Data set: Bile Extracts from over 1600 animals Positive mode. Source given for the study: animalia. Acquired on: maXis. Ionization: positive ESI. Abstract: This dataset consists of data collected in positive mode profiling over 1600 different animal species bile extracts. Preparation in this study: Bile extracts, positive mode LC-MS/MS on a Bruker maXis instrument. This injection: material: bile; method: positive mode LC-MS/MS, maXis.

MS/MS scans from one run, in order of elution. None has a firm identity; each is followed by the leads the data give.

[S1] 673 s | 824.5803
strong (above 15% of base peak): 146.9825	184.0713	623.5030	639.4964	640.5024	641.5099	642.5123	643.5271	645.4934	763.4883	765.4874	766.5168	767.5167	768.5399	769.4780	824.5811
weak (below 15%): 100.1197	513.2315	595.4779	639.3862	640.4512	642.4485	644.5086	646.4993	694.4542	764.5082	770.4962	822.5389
Tentative composition C46H83NO9P+. A better scan would help confirm this.

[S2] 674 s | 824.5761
strong (above 15% of base peak): 146.9833 [C4H4O4P+]	184.0740 [C5H15NO4P+]	623.5013	639.4983	640.4990	641.5110	642.5097	643.5285	644.5201 [C40H71NO3P+]	645.4852	646.4899	763.4811	765.5048 [C43H74O9P+]	766.5084	767.5220 [C43H76O9P+]	768.5204 [C42H75NO9P+]	769.4874	770.4691	824.5753 [C46H83NO9P+ precursor]
weak (below 15%): 100.1147	164.9914	483.2454	621.4647 [C37H66O5P+]	642.4532	643.4291 [C35H64O8P+]	645.3519	778.5382 [C44H77NO8P+]	822.5566
Probably PC 38:5;O, C46H82NO9P, as [M+H]+. (p = 0.70)

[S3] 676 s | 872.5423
strong (above 15% of base peak): 146.9838 [C4H4O4P+]	621.4871	622.4855	745.4834	746.4838	804.5541	805.5634	806.5587
weak (below 15%): 164.9904	184.0713	298.1620	465.2382	599.5042	600.5010	619.4689	622.4218	623.4846	743.4861	747.4789	802.5329	803.5513	804.4046	805.4130
Tentative composition C47H80NNaO10P+. Another ion of the same compound would help confirm this. (p = 0.63)

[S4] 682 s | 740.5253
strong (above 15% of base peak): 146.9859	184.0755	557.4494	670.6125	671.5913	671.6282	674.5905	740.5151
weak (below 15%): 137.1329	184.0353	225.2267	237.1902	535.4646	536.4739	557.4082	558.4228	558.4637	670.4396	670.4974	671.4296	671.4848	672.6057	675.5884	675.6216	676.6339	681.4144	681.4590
Tentative composition C41H75NO8P+. A better scan would help confirm this.

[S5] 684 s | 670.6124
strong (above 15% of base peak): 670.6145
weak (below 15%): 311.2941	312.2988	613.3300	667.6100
Tentative composition C44H80NO3+. A better scan would help confirm this.

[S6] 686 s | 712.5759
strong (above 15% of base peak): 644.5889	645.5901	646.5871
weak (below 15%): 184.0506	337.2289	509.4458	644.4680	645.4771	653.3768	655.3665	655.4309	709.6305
Candidate ion formulas, none certain: C45H79NO3P+ (score 0.09, explains 66%). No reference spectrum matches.

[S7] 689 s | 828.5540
strong (above 15% of base peak): 146.9828 [C2H5NaO4P+]	623.4995	643.5220	644.5273	645.4841	646.4846	647.4972	767.5259	769.4801 [C43H71NaO8P+]	770.4810 [C42H70NNaO8P+]	828.5510 [C46H80NNaO8P+ precursor]
weak (below 15%): 164.9935	184.0722	513.2442	623.4310	624.4983	625.5155	641.4923	642.5116	643.4391 [C35H64O8P+]	645.3282	648.4834	765.4858	766.5225	768.5199	771.4880 [C43H73NaO8P+]	824.5726	826.5888
A weak lead: PC 38:6, C46H80NO8P, [M+Na]+. (p = 0.54)

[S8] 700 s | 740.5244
strong (above 15% of base peak): 146.9846 [C4H4O4P+]	184.0721 [C5H15NO4P+]	557.4406	670.6051	671.6137	681.4464 [C38H66O8P+]	740.5148
weak (below 15%): 104.1156	127.1186	137.1143	219.2177	243.9288	471.9908	535.3972	535.4327	535.4694	536.4717 [C33H62NO4+]	558.4401	670.4550 [C40H65NO5P+]	670.5078	671.4832	671.5266	672.5145	672.5767	672.6184	674.6103	682.3505	682.4501
Tentative composition C41H75NO8P+. Class: Glycerophospholipids. (p = 0.77)
